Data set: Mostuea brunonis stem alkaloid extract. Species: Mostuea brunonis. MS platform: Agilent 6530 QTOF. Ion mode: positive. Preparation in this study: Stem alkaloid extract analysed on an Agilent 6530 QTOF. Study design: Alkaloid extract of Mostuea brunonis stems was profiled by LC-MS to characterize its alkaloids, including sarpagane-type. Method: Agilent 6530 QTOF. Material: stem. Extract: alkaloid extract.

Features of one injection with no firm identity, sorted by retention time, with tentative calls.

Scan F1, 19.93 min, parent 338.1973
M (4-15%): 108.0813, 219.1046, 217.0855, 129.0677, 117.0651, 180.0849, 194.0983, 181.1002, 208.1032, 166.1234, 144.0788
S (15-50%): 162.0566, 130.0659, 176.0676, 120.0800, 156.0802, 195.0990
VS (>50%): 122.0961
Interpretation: Fragments with one fitting formula: 122.0961 C8H12N+, 120.0800 C8H10N+, 117.0651 C4H9N2O2+. Often a marker: 120.0800 (phenylalanine immonium); isomers are possible. No formula scored well. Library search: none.

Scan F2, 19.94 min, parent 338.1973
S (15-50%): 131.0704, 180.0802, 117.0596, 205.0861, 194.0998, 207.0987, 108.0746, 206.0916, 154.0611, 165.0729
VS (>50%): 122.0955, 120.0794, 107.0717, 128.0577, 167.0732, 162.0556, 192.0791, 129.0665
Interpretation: Fragments with one fitting formula: 131.0704 C6H11O3+, 122.0955 C8H12N+. No formula scored well. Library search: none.

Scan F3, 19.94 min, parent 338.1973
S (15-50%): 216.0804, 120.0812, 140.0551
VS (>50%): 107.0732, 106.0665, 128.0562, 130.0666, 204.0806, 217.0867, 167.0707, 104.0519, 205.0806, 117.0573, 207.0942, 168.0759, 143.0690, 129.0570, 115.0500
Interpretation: Fragments with one fitting formula: 115.0500 C4H7N2O2+. No formula scored well. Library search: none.

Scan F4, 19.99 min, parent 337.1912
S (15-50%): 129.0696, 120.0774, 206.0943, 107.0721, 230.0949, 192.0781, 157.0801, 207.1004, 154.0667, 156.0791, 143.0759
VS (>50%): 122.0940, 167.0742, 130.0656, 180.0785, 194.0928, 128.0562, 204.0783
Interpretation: The ion is C21H25N2O2+. Much of the strong signal is not assigned to this ion.

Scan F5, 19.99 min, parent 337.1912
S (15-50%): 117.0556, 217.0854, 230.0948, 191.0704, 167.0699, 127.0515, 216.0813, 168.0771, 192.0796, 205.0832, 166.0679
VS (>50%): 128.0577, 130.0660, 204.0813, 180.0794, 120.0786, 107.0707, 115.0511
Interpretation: The ion is C21H25N2O2+. A better scan would help confirm this. Much of the strong signal is not assigned to this ion.

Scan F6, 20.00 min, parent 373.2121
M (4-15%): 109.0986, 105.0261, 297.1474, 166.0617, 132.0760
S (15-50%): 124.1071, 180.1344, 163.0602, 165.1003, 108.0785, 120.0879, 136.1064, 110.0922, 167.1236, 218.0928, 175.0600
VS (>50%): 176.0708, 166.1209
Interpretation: Likely formula C21H28N2O4 ([M+H]+, ion C21H29N2O4+). Much of the strong signal is not assigned to this ion.

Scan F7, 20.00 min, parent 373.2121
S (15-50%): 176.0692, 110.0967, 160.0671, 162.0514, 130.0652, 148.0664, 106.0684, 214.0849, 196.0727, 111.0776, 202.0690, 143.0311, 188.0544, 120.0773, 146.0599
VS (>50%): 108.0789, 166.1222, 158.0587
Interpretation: Likely formula C21H28N2O4 ([M+H]+, ion C21H29N2O4+).

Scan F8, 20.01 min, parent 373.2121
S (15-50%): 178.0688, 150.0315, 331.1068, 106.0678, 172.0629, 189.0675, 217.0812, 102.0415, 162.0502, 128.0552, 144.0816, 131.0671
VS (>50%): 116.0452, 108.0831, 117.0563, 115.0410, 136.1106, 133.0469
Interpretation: The ion is C21H29N2O4+. A better scan would help confirm this. Much of the strong signal is not assigned to this ion.

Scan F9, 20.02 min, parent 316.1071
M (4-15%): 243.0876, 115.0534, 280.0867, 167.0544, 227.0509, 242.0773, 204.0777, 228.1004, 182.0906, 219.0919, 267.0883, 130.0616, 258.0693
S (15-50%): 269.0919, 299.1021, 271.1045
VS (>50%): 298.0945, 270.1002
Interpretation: Neutral losses: H2O to 298.0945, CH2O2 to 270.1002. Fragments with one fitting formula: 115.0534 C9H7+. No formula scored well. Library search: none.

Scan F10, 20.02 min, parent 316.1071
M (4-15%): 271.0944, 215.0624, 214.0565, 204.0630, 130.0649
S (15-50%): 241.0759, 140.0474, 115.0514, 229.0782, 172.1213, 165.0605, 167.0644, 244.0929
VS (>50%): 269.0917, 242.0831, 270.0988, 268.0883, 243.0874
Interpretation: Fragments with one fitting formula: 130.0649 C9H8N+. No formula scored well. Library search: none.

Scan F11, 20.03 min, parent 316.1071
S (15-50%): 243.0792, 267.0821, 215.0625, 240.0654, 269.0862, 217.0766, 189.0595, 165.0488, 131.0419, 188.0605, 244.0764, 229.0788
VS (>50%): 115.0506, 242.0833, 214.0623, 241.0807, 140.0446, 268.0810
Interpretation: Fragments with one fitting formula: 140.0446 C5H6N3O2+. No formula scored well. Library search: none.

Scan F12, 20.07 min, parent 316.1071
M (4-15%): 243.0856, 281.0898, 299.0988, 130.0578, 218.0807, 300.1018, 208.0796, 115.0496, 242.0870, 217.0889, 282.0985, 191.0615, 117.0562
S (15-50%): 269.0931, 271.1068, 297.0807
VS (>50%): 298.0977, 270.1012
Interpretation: Neutral losses: CH2O2 to 270.1012. Fragments with one fitting formula: 115.0496 C4H7N2O2+. No formula scored well. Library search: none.

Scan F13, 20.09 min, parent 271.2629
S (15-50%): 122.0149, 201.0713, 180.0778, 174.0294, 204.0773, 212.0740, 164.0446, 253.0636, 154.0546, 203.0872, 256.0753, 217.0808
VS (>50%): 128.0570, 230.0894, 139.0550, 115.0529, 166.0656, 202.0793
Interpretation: No formula scored well. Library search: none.

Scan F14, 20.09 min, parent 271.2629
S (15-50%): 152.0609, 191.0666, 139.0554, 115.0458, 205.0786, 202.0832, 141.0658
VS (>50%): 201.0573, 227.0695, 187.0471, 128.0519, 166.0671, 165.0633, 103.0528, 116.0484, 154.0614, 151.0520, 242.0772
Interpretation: No formula scored well. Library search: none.

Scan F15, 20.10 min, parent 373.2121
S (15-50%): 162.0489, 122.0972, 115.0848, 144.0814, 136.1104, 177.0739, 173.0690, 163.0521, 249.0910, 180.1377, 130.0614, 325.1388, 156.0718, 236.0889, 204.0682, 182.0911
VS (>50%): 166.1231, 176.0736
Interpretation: Ion formula probably C21H29N2O4+. Much of the strong signal is not assigned to this ion.

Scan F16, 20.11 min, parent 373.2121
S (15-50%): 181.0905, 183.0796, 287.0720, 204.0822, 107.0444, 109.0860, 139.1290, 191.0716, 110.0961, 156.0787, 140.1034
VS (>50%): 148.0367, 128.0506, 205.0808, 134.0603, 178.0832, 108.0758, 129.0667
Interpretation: The ion is C21H29N2O4+. A better scan would help confirm this. Much of the strong signal is not assigned to this ion.

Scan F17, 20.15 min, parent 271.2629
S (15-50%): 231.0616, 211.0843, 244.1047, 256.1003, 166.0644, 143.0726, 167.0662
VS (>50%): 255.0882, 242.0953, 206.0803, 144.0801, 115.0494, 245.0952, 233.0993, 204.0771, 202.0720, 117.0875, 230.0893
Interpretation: No formula scored well. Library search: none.

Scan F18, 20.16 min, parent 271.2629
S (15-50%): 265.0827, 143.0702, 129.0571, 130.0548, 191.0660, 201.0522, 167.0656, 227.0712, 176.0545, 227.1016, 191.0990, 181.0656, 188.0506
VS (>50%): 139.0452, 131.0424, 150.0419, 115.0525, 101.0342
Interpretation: No formula scored well. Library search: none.

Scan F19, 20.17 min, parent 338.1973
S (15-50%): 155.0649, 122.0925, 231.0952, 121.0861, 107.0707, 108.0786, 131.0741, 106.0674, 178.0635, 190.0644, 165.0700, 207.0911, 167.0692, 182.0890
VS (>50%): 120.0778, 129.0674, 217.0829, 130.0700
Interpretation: No formula scored well. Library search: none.

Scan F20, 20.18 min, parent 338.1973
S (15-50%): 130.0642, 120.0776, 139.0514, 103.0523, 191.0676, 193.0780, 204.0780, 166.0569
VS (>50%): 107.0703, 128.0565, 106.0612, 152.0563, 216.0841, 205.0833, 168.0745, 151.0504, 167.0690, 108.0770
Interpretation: Fragments with one fitting formula: 130.0642 C9H8N+, 107.0703 C4H11O3+. Often a marker: 130.0642 (indole methylene); isomers are possible. No formula scored well. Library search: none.

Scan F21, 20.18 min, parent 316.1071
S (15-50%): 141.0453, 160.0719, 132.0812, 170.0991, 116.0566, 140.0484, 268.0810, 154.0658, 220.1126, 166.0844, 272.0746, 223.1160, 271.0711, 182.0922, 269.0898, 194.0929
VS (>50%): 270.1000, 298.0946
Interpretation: Neutral losses: H2O to 298.0946, CH2O2 to 270.1000. No formula scored well. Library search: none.

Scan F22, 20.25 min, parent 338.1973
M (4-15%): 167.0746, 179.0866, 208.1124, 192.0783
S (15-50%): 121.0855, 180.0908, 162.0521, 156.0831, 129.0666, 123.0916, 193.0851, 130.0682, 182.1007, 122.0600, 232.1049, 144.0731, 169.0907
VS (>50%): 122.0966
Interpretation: Fragments with one fitting formula: 123.0916 C7H11N2+, 122.0600 C7H8NO+, 121.0855 C5H13O3+. No formula scored well. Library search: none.

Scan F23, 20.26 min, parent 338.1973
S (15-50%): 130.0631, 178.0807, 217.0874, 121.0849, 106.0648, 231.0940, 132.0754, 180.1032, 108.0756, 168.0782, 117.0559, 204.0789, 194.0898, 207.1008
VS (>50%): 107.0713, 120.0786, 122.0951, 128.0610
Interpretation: Fragments with one fitting formula: 121.0849 C5H13O3+, 106.0648 C7H8N+. No formula scored well. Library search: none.

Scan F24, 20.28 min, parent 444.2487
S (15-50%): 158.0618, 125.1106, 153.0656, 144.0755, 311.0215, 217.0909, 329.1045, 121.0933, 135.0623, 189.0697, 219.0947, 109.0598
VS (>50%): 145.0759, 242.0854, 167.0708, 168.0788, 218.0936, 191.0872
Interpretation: Fragments with one fitting formula: 153.0656 C7H9N2O2+, 145.0759 C9H9N2+. No formula scored well. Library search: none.

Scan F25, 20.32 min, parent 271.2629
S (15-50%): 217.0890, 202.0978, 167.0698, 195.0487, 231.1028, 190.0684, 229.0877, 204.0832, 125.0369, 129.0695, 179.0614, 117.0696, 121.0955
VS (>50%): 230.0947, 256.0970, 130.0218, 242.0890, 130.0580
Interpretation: No formula scored well. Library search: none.
